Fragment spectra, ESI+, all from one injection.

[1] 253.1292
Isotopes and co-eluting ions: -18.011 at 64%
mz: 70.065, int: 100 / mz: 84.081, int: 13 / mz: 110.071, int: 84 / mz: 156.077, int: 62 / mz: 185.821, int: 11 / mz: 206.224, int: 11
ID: [M+H]+ of C11H16N4O3; probably Pro-His, O=C(O)C(Cc1cnc[nH]1)NC(=O)C1CCCN1 or a near isomer. Likely class: Carboxylic acids and derivatives. tR 12.3 min. Energy setting: 50.
Assigned peaks: m/z 70.065 C4H8N+; m/z 84.081 C5H10N+; m/z 110.071 C5H8N3+; m/z 156.077 C6H10N3O2+ loss of C5H7NO
Possible structures for C11H16N4O3 [M+H]+ (probability): Pro-His, O=C(O)C(Cc1cnc[nH]1)NC(=O)C1CCCN1 (76%); not listed (24%)

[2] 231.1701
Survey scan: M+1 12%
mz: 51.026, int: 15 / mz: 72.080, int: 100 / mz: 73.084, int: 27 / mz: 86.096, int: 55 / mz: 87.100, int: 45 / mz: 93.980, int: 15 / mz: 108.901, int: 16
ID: Ion C11H23N2O3+, likely [M+H]+ of C11H22N2O3; structure open. Likely class: Carboxylic acids and derivatives. tR 12.3 min. Energy setting: 50.
Assigned peaks: m/z 72.080 C4H10N+; m/z 86.096 C5H12N+
Possible structures for C11H22N2O3 [M+H]+ (probability): Valylleucine, CC(C)CC(NC(=O)C(N)C(C)C)C(=O)O (13%); ValylIsoleucine, CCC(C)C(NC(=O)C(N)C(C)C)C(=O)O (9%); not listed (78%)

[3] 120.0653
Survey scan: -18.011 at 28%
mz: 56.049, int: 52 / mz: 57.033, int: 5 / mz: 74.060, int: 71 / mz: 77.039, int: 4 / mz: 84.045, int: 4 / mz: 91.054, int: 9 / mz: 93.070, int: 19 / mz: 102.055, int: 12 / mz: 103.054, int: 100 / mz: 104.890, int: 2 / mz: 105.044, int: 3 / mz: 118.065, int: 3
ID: Ion formula C4H10NO3+; adduct and structure open. Likely class: Carboxylic acids and derivatives. tR 12.3 min. Energy setting: 50.
Assigned peaks: m/z 56.049 C3H6N+ loss of CH2O2 + H2O; m/z 57.033 C3H5O+ loss of CH5NO2; m/z 74.060 C3H8NO+ loss of CH2O2; m/z 102.055 C4H8NO2+ loss of H2O

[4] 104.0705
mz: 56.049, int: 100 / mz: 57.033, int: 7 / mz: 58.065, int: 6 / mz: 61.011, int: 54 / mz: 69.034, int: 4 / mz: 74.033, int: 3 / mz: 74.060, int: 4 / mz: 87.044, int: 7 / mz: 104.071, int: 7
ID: Ion C4H10NO2+, likely [M+H]+ of C4H9NO2; structure open. tR 12.3 min. Energy setting: 50.
Assigned peaks: m/z 56.049 C3H6N+ loss of CH4O2; m/z 57.033 C3H5O+ loss of CH5NO; m/z 58.065 C3H8N+ loss of CH2O2; m/z 87.044 C4H7O2+ loss of NH3; m/z 104.071 C4H10NO2+ (precursor)
Possible structures for C4H9NO2 [M+H]+ (probability): (3-aminooxetan-3-yl)methanol, NC1(CO)COC1 (11%); not listed (89%)

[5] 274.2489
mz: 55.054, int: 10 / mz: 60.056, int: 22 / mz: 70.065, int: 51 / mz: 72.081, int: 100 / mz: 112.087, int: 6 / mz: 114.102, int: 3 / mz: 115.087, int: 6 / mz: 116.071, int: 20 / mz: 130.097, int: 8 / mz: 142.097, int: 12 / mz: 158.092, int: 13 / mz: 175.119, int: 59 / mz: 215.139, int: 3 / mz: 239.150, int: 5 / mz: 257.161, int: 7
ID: Fragments with one fitting formula: 130.097 C5H12N3O+, 116.071 C5H10NO2+, 115.087 C5H11N2O+, 72.081 C4H10N+, 70.065 C4H8N+, 55.054 C4H7+. Possible markers: 70.065 (proline immonium). The spectrum may be mixed. tR 12.3 min. Energy setting: 50.

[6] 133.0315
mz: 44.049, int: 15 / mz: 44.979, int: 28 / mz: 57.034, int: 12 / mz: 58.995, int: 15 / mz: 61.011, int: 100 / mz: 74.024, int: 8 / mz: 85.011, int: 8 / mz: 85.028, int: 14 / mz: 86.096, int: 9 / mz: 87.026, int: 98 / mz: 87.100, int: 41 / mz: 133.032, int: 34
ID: Ion C5H9O2S+, likely [M+H]+ of C5H8O2S; structure open. The spectrum may be mixed. tR 12.3 min. Energy setting: 50.
Assigned peaks: m/z 44.979 CHS+ loss of C4H8O2; m/z 57.034 C3H5O+ loss of C2H4OS; m/z 58.995 C2H3S+ loss of C3H6O2; m/z 61.011 C2H5S+ loss of C3H4O2; m/z 85.011 C4H5S+ loss of CH4O2; m/z 85.028 C4H5O2+ loss of CH4S; m/z 87.026 C4H7S+ loss of CH2O2; m/z 133.032 C5H9O2S+ (precursor)
Possible structures for C5H8O2S [M+H]+ (probability): 3-methylsulfanyloxolan-2-one, CSC1CCOC1=O (19%); not listed (81%)

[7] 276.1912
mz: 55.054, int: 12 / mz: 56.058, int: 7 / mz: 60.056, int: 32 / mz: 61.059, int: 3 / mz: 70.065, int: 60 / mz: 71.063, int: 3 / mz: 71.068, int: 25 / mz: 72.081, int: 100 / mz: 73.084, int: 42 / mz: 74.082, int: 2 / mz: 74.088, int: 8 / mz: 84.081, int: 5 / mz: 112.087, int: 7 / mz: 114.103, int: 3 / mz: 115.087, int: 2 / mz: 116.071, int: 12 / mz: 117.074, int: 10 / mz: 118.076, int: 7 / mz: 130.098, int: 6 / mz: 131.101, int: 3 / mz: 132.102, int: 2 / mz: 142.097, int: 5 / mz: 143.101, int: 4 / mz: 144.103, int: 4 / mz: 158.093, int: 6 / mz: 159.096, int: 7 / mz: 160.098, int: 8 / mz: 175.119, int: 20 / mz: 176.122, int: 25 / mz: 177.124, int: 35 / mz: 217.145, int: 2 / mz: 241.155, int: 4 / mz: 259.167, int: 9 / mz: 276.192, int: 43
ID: Fragments with one fitting formula: 158.093 C6H12N3O2+, 142.097 C6H12N3O+, 130.098 C5H12N3O+, 116.071 C5H10NO2+, 112.087 C5H10N3+, 72.081 C4H10N+, 70.065 C4H8N+, 55.054 C4H7+. Possible markers: 70.065 (proline immonium). The spectrum may be mixed. tR 12.4 min. Energy setting: 50.

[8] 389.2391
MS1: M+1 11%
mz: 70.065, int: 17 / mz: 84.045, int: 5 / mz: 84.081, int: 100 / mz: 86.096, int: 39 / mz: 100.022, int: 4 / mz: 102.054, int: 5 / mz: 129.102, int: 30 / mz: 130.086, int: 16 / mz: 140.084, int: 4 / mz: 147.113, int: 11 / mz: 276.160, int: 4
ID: [M+H]+ of C17H32N4O6; a weak lead is Lys-Ile-Glu, CCC(C)C(NC(=O)C(N)CCCCN)C(=O)NC(CCC(=O)O)C(=O)O or something close to it. Likely class: Polypeptides. tR 12.4 min. Energy setting: 50.
Assigned peaks: m/z 70.065 C4H8N+; m/z 84.045 C4H6NO+; m/z 84.081 C5H10N+; m/z 86.096 C5H12N+; m/z 102.054 C4H8NO2+; m/z 129.102 C6H13N2O+; m/z 130.086 C6H12NO2+; m/z 147.113 C6H15N2O2+; m/z 276.160 C16H22NO3+
Possible structures for C17H32N4O6 [M+H]+ (probability): Lys-Ile-Glu, CCC(C)C(NC(=O)C(N)CCCCN)C(=O)NC(CCC(=O)O)C(=O)O (30%); Lys-Leu-Glu, CC(C)CC(NC(=O)C(N)CCCCN)C(=O)NC(CCC(=O)O)C(=O)O (11%); not listed (59%)

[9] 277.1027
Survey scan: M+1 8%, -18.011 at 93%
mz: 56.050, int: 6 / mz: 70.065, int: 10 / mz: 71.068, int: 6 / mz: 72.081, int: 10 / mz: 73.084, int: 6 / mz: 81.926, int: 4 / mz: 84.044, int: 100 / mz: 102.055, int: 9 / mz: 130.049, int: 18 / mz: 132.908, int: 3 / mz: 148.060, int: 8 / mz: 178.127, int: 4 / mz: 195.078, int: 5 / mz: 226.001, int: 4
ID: [M+H]+ of C10H16N2O7; a weak lead is Glu-glu, NC(CCC(=O)O)C(=O)NC(CCC(=O)O)C(=O)O or something close to it. Likely class: Carboxylic acids and derivatives. tR 12.4 min. Energy setting: 50.
Assigned peaks: m/z 56.050 C3H6N+; m/z 70.065 C4H8N+; m/z 72.081 C4H10N+; m/z 84.044 C4H6NO+; m/z 102.055 C4H8NO2+; m/z 130.049 C5H8NO3+; m/z 148.060 C5H10NO4+
Possible structures for C10H16N2O7 [M+H]+ (probability): Glu-glu, NC(CCC(=O)O)C(=O)NC(CCC(=O)O)C(=O)O (67%); .gamma.-Glutamyl-L-glutamic Acid, NC(CCC(=O)NC(CCC(=O)O)C(=O)O)C(=O)O (7%); not listed (26%)

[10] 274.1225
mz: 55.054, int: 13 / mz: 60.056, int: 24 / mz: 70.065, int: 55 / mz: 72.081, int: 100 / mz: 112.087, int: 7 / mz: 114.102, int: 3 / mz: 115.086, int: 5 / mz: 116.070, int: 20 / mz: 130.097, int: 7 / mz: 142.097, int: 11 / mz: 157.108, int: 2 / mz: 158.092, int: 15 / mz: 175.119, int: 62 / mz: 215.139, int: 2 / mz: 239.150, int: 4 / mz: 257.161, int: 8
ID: Fragments with one fitting formula: 158.092 C6H12N3O2+, 142.097 C6H12N3O+, 130.097 C5H12N3O+, 116.070 C5H10NO2+, 112.087 C5H10N3+, 72.081 C4H10N+, 70.065 C4H8N+, 55.054 C4H7+. Possible markers: 70.065 (proline immonium). The spectrum may be mixed. tR 12.4 min. Energy setting: 50.

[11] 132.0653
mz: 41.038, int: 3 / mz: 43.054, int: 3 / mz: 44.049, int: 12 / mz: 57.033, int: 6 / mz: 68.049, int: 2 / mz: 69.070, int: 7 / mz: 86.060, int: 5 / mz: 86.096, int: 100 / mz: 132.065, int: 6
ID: Ion formula C5H10NO3+; adduct and structure open. Some main peaks are unassigned, so the spectrum may be mixed. The spectrum may be mixed. tR 12.4 min. Energy setting: 50.

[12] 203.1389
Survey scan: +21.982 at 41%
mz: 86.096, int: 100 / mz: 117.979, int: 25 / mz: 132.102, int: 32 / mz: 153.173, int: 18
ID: Ion C9H19N2O3+, likely [M+H]+ of C9H18N2O3; structure open. Likely class: Carboxylic acids and derivatives. tR 12.4 min. Energy setting: 50.
Assigned peaks: m/z 86.096 C5H12N+; m/z 132.102 C6H14NO2+ loss of C3H5NO
Possible structures for C9H18N2O3 [M+H]+ (probability): Ala-Ile, CCC(C)C(NC(=O)C(C)N)C(=O)O (42%); Ala-Leu, CC(C)CC(NC(=O)C(C)N)C(=O)O (7%); Leu-ala, CC(C)CC(N)C(=O)NC(C)C(=O)O (4%); not listed (47%)

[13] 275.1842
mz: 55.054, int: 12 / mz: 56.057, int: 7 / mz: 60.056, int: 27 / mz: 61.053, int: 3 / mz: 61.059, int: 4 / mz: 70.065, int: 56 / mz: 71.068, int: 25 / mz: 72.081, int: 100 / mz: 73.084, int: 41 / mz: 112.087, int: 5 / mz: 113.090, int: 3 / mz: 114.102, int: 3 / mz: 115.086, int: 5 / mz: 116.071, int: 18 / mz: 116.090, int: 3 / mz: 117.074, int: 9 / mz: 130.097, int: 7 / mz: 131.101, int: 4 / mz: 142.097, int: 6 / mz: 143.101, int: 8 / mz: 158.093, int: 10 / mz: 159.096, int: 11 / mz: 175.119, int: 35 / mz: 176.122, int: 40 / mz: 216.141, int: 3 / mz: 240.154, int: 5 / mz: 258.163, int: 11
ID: Fragments with one fitting formula: 158.093 C6H12N3O2+, 142.097 C6H12N3O+, 130.097 C5H12N3O+, 112.087 C5H10N3+, 72.081 C4H10N+, 70.065 C4H8N+, 55.054 C4H7+. Possible markers: 70.065 (proline immonium). The spectrum may be mixed. tR 12.4 min. Energy setting: 50.

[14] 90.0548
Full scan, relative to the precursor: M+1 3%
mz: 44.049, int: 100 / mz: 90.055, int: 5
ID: Tentatively Alanine, CC(N)C(=O)O (C3H7NO2, [M+H]+). Likely class: Carboxylic acids and derivatives. tR 12.4 min. Energy setting: 50.
Assigned peaks: m/z 44.049 C2H6N+ loss of CH2O2; m/z 90.055 C3H8NO2+ (precursor)
Possible structures for C3H7NO2 [M+H]+ (probability): Alanine, CC(N)C(=O)O (51%); Sarcosine, CNCC(=O)O (13%); not listed (36%)

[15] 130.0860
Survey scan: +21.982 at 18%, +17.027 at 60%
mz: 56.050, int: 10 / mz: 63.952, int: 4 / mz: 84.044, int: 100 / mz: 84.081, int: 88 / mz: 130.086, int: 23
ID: Tentatively Pipecolic acid, O=C(O)C1CCCCN1 (C6H11NO2, [M+H]+). Likely class: Carboxylic acids and derivatives. tR 12.4 min. Energy setting: 50.
Assigned peaks: m/z 56.050 C3H6N+ loss of C3H6O2; m/z 84.044 C4H6NO+ loss of C2H6O; m/z 84.081 C5H10N+ loss of CH2O2; m/z 130.086 C6H12NO2+ (precursor)
Possible structures for C6H11NO2 [M+H]+ (probability): Pipecolic acid, O=C(O)C1CCCCN1 (70%); not listed (30%)

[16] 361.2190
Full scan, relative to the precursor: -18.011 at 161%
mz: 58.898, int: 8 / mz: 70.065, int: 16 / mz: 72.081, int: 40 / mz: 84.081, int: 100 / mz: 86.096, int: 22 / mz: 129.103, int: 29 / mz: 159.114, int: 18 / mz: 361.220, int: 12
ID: Ion C14H29N6O5+, likely [M+H]+ of C14H28N6O5; structure open. Likely class: Polypeptides. A better scan would help confirm this. tR 12.4 min. Energy setting: 50.
Assigned peaks: m/z 70.065 C4H8N+; m/z 72.081 C4H10N+; m/z 84.081 C5H10N+; m/z 86.096 C5H12N+; m/z 129.103 C6H13N2O+; m/z 159.114 C7H15N2O2+; m/z 361.220 C14H29N6O5+ (precursor)
Possible structures for C14H28N6O5 [M+H]+ (probability): Ser-Val-Arg, CC(C)C(NC(=O)C(N)CO)C(=O)NC(CCCN=C(N)N)C(=O)O (47%); not listed (53%)

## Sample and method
Acquired on: Thermo Orbitrap Exploris 240
Run type: pooled QC
Sample metadata: material: Bacterial cells
Dataset: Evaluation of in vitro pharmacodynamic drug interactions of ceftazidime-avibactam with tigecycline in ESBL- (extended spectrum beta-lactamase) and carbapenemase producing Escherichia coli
